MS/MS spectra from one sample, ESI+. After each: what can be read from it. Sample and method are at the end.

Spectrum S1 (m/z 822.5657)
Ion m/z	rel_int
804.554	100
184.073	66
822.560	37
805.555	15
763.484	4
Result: Probably PC 38:6;O, C46H80NO9P, as [M+H]+. Confidence 0.82.
Annotated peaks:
184.073 C5H15NO4P+
804.554 C46H79NO8P+
822.560 precursor

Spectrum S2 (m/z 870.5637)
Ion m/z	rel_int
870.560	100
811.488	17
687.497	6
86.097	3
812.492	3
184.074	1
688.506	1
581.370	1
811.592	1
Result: Precursor loses C3H9N to 811.488. Small ions: 86.097 C5H12N+.

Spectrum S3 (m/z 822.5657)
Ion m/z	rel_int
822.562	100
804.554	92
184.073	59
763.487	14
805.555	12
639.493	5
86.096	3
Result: Probably PC 38:6;O, C46H80NO9P, as [M+H]+. Confidence 0.82.
Annotated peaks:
184.073 C5H15NO4P+
639.493 C34H72O8P+
763.487 C43H72O9P+
804.554 C46H79NO8P+
822.562 precursor

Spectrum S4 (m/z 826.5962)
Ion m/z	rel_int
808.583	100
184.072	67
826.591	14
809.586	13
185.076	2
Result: C46H85NO9P+; most likely C46H84NO9P as [M+H]+. No structure assigned. Likely class: Glycerophospholipids. Confidence 0.85.
Annotated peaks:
184.072 C5H15NO4P+
808.583 C46H83NO8P+
826.591 precursor

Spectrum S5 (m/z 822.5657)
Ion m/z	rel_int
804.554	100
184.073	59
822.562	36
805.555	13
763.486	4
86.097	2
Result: Probably PC 38:6;O, C46H80NO9P, as [M+H]+. Confidence 0.82.
Annotated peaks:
184.073 C5H15NO4P+
804.554 C46H79NO8P+
822.562 precursor

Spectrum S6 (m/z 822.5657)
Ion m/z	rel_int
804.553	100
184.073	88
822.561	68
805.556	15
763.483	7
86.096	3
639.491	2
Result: Probably PC 38:6;O, C46H80NO9P, as [M+H]+. Confidence 0.82.
Annotated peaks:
184.073 C5H15NO4P+
804.553 C46H79NO8P+
822.561 precursor

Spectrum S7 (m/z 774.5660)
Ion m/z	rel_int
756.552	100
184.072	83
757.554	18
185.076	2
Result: C42H81NO9P+; most likely C42H80NO9P as [M+H]+. No structure assigned. Likely class: Glycerophospholipids. Confidence 0.79.
Annotated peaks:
184.072 C5H15NO4P+
756.552 C42H79NO8P+

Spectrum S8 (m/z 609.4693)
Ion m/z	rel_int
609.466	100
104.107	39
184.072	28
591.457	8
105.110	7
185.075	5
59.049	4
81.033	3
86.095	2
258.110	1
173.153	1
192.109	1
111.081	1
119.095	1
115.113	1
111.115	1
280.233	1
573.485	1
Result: Precursor loses H2O to 591.457. Small ions: 104.107 C5H14NO+, 59.049 C3H7O+.

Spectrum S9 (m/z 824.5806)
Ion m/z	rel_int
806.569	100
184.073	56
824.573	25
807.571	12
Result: Probably PC 38:5;O, C46H82NO9P, as [M+H]+. Confidence 0.88.
Annotated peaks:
184.073 C5H15NO4P+
806.569 C46H81NO8P+
824.573 precursor

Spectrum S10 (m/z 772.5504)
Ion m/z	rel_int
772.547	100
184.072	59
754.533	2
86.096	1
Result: Probably PC 34:3;O, C42H78NO9P, as [M+H]+. Confidence 0.86.
Annotated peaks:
184.072 C5H15NO4P+
772.547 precursor

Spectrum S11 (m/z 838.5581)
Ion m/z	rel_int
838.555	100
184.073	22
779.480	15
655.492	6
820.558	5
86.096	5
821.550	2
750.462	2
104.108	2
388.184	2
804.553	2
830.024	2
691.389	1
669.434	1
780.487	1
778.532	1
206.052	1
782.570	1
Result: C46H81NO10P+; most likely C46H80NO10P as [M+H]+. No structure assigned. Confidence 0.78.
Annotated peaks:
86.096 C5H12N+
184.073 C5H15NO4P+
838.555 precursor

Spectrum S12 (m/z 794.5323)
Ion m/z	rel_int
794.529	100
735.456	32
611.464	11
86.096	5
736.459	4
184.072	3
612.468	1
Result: Probably PC 34:3;O, C42H78NO9P, as [M+Na]+. Confidence 0.80.
Annotated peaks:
86.096 C5H12N+
735.456 C39H69NaO9P+
794.529 precursor

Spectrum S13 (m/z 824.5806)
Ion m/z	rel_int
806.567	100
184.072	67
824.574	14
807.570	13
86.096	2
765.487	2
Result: Probably PC 38:5;O, C46H82NO9P, as [M+H]+. Confidence 0.88.
Annotated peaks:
184.072 C5H15NO4P+
806.567 C46H81NO8P+
824.574 precursor

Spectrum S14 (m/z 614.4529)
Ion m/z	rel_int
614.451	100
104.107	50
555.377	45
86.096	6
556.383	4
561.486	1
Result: A weak lead: LPC O-24:1, C32H66NO6P, [M+Na]+. Confidence 0.61.
Annotated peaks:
86.096 C5H12N+
104.107 C5H14NO+
555.377 C29H57NaO6P+
614.451 precursor

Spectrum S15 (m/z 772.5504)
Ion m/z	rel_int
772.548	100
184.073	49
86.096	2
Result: Probably PC 34:3;O, C42H78NO9P, as [M+H]+. Confidence 0.87.
Annotated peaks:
184.073 C5H15NO4P+
772.548 precursor

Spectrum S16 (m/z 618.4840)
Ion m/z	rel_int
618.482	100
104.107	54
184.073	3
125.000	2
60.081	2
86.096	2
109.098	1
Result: Ion formula C34H69NO6P+; adduct and structure open. Confidence 0.91.
Annotated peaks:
104.107 C5H14NO+
125.000 C2H6O4P+
184.073 C5H15NO4P+
618.482 precursor

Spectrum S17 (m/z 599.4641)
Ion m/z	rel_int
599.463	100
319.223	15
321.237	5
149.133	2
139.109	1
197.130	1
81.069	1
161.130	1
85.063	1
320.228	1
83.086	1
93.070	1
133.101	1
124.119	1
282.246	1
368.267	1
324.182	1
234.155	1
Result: Tentative composition C36H64NaO5+. Confidence 0.55.
Annotated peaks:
81.069 C6H9+
83.086 C6H11+
93.070 C7H9+
133.101 C10H13+
139.109 C7H16NaO+
149.133 C11H17+
319.223 C18H32NaO3+
599.463 precursor

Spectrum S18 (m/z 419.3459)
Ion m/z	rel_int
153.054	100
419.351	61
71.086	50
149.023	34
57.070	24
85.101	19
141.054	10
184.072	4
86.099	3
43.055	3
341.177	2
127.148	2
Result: Small ions: 153.054 C8H9O3+, 85.101 C6H13+, 71.086 C5H11+, 57.070 C4H9+.

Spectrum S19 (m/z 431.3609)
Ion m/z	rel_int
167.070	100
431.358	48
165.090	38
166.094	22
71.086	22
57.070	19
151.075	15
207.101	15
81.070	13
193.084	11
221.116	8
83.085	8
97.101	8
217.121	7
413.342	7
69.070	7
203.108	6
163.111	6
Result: Small ions: 163.111 C11H15O+, 151.075 C9H11O2+, 97.101 C7H13+, 83.085 C6H11+, 81.070 C6H9+, 71.086 C5H11+, 69.070 C5H9+, 57.070 C4H9+.

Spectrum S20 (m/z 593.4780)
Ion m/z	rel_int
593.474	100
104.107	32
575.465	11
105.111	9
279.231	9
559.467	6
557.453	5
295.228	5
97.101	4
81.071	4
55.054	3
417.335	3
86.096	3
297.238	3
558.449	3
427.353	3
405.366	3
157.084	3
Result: Precursor loses H2O to 575.465. Small ions: 104.107 C5H14NO+, 97.101 C7H13+, 86.096 C5H12N+, 55.054 C4H7+.

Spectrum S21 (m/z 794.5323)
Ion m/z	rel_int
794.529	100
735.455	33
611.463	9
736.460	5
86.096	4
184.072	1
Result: Probably PC 34:3;O, C42H78NO9P, as [M+Na]+. Confidence 0.80.
Annotated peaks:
86.096 C5H12N+
735.455 C39H69NaO9P+
794.529 precursor

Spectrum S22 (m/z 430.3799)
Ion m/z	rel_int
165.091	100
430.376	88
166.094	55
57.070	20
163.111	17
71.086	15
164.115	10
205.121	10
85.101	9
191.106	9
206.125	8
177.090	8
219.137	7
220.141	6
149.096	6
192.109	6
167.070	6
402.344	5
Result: Small ions: 149.096 C10H13O+, 85.101 C6H13+, 71.086 C5H11+, 57.070 C4H9+.

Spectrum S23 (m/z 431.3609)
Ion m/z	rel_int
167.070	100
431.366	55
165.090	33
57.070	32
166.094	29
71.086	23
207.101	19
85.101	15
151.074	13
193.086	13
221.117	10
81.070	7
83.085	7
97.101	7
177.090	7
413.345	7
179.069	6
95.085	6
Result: Small ions: 97.101 C7H13+, 95.085 C7H11+, 85.101 C6H13+, 83.085 C6H11+, 81.070 C6H9+, 71.086 C5H11+, 57.070 C4H9+.

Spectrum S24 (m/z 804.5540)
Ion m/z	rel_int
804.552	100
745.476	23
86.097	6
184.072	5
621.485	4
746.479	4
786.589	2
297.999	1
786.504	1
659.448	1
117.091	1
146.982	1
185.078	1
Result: Tentative composition C44H80NNaO8P+. Likely class: Glycerophospholipids. Confidence 0.69.
Annotated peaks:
86.097 C5H12N+
745.476 C41H71NaO8P+
804.552 precursor

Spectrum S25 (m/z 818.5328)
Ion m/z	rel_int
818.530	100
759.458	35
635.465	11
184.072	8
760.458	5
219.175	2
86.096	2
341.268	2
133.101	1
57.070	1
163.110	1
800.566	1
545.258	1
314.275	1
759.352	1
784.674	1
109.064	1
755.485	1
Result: Precursor loses C3H9N to 759.458. Small ions: 86.096 C5H12N+.

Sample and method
Species: Homo sapiens
Mass spectrometer: 6545 Q-TOF LC/MS
Title: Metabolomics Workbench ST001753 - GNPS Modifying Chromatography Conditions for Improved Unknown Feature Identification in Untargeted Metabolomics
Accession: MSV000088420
